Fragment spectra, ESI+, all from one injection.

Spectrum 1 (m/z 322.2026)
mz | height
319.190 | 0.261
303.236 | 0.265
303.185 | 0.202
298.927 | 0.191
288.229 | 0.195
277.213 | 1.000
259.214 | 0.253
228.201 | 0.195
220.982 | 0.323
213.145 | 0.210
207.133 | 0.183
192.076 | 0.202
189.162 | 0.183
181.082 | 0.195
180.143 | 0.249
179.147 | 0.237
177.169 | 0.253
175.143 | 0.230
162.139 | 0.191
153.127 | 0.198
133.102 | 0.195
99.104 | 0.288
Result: Low-mass fragments fit 133.102 C10H13+. Eluted at 5.1 min.

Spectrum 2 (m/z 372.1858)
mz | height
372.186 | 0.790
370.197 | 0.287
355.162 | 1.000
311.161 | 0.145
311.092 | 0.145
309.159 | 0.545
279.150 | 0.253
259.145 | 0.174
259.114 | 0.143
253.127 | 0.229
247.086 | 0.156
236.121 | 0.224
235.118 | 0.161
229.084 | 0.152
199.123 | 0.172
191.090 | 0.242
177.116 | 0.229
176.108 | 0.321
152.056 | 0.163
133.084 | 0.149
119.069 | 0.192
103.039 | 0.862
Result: Tentative formulas, best first: C18H27N3NaO4+, score 0.18. Precursor loses NH3 to 355.162. Low-mass fragments fit 119.069 C5H11O3+, 103.039 C4H7O3+. Eluted at 2.4 min.

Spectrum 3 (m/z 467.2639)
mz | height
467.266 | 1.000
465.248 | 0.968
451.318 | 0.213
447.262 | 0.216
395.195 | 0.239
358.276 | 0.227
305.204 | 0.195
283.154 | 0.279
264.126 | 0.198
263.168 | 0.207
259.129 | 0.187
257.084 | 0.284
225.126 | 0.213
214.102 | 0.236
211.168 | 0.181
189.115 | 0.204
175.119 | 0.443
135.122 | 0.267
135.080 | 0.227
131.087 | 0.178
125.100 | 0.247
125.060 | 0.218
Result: Precursor loses HF to 447.262. Low-mass fragments fit 131.087 C10H11+. Eluted at 4.5 min.

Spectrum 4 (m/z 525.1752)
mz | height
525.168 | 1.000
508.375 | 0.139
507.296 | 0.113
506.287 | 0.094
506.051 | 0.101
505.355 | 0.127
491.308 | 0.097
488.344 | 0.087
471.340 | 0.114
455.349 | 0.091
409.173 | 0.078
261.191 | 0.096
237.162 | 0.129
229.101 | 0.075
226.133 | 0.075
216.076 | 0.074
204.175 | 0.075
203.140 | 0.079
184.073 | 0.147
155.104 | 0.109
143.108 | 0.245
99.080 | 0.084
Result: Low-mass fragments fit 143.108 C8H15O2+. Eluted at 5.6 min.

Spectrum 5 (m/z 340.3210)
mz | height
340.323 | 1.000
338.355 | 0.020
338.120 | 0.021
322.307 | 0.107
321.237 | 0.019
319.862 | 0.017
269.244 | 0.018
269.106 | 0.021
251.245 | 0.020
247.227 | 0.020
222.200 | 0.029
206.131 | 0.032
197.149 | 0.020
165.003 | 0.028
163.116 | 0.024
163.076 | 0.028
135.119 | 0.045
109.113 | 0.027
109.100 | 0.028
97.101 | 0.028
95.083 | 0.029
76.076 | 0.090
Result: The ion is C21H42NO2+. Eluted at 7.2 min.

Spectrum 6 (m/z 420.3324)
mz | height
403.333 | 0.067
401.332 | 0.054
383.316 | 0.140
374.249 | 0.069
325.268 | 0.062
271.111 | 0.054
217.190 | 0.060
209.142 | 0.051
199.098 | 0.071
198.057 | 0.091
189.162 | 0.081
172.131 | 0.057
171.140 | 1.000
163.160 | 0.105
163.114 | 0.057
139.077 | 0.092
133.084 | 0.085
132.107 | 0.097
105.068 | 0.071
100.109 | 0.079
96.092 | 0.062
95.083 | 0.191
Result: Best ion formula, uncertain: C22H46NO6+. Another ion of the same compound would help confirm this. Some main peaks are unassigned, so the spectrum may be mixed. Eluted at 7.5 min.

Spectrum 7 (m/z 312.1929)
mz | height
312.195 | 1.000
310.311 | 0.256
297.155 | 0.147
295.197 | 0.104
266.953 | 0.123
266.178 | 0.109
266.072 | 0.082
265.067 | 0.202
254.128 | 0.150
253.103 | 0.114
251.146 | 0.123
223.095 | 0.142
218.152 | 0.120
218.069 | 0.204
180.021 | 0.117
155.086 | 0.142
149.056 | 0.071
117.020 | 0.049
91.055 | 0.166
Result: Low-mass fragments fit 91.055 C7H7+. Eluted at 1.8 min.

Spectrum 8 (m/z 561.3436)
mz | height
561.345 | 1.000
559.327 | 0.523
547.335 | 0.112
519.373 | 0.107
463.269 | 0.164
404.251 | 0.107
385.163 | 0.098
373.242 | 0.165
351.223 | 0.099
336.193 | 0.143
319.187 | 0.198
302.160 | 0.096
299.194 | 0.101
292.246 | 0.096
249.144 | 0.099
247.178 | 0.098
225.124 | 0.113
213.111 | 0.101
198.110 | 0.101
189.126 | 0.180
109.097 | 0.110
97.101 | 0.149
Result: Low-mass fragments fit 97.101 C7H13+. Eluted at 5.1 min.

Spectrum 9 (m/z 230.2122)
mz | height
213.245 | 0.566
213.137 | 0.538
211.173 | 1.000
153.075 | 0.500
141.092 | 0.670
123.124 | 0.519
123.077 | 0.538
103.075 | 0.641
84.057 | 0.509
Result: Best ion formula, uncertain: C13H28NO2+. A better scan would help confirm this. Eluted at 4.8 min.

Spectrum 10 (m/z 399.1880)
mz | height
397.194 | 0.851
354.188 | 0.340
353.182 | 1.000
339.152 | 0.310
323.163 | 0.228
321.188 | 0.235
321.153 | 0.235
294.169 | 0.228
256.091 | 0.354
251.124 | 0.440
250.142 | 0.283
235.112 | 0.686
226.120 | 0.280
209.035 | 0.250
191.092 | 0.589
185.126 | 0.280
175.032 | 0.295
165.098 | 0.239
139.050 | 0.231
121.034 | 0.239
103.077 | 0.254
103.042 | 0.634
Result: Precursor loses CH2O2 to 353.182. Eluted at 2.5 min.

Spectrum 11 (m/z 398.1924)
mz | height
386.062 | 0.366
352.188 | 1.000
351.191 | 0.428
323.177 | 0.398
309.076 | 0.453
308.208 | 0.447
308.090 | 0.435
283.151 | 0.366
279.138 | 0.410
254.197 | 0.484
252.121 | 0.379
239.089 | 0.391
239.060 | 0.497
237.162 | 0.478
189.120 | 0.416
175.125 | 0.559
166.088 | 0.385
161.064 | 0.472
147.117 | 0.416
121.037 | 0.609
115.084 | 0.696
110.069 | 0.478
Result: Precursor loses CH2O2 to 352.188. Low-mass fragments fit 147.117 C11H15+. Eluted at 2.2 min.

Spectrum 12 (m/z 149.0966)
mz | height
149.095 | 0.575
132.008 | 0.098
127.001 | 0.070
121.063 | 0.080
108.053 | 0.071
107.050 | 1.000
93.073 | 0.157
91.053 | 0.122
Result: Best ion formula, uncertain: C10H13O+. May be an in-source fragment. (p = 0.86). Eluted at 2.5 min.
Fragment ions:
  107.050: C7H7O+ (loss of C3H6)
  149.095: C10H13O+ precursor

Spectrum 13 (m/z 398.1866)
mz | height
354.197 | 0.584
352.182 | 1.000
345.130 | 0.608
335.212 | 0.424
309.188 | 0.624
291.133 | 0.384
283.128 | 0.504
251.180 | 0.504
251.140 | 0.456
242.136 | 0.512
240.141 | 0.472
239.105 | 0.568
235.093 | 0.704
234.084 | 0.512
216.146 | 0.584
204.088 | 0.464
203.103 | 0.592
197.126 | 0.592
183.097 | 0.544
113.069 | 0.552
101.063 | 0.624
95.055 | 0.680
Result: Precursor loses CO2 to 354.197, CH2O2 to 352.182. Eluted at 2.1 min.

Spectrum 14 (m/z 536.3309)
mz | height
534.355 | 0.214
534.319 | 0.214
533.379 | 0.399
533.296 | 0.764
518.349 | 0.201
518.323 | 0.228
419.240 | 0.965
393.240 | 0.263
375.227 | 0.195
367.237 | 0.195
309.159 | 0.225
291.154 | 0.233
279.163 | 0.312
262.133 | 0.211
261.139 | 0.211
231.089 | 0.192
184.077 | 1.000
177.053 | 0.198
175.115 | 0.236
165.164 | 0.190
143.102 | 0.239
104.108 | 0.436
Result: Precursor loses H2O to 518.323. Low-mass fragments fit 104.108 C5H14NO+. Eluted at 4.7 min.

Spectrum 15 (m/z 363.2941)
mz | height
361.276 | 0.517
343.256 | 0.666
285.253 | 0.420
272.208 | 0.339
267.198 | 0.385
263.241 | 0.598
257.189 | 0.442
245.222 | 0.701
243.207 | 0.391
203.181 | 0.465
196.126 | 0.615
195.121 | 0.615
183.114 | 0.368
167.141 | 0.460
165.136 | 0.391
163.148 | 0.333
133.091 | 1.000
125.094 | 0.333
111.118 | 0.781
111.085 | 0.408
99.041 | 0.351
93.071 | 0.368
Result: Low-mass fragments fit 111.118 C8H15+, 93.071 C7H9+. Eluted at 6.4 min.

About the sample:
Species: Homo sapiens
MS platform: maXis
Preparation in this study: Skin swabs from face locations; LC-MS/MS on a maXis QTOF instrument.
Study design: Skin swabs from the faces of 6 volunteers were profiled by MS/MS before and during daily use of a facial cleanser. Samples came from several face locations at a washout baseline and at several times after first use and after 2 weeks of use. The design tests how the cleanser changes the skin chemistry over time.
Treatment: Colgate facial cleanser
Material: facial skin swab
Time: day 1, 0 hours after first use
Data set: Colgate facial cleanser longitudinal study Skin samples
